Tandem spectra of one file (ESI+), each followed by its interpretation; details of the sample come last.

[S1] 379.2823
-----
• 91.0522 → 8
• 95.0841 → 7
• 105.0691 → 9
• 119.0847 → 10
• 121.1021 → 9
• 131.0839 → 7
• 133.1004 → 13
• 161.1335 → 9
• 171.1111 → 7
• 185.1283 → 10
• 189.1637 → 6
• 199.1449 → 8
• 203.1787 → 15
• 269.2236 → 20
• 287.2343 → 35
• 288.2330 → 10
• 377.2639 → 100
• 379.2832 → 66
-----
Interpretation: Ion formula C23H39O4+; adduct and structure open. It comes off at 547 s.

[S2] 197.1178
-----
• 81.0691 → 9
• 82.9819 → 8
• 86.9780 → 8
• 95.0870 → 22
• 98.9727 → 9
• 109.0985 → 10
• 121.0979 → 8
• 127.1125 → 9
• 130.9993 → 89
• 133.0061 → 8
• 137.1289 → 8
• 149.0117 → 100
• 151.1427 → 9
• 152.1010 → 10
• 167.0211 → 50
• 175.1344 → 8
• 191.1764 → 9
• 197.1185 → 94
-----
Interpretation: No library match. No formula scored well. Fragments with one fitting formula: 81.0691 C6H9+. It comes off at 548 s.

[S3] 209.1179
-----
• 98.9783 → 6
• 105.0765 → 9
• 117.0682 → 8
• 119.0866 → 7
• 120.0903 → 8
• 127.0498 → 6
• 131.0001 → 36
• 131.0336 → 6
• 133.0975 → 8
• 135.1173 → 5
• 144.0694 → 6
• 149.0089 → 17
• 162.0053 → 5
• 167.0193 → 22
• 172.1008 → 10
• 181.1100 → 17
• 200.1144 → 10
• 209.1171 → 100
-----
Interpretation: Tentative composition C12H17O3+. Possibly formed in the source. It comes off at 546 s.

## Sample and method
Sample origin: Mus musculus
Mass spectrometer: maXis
Preparation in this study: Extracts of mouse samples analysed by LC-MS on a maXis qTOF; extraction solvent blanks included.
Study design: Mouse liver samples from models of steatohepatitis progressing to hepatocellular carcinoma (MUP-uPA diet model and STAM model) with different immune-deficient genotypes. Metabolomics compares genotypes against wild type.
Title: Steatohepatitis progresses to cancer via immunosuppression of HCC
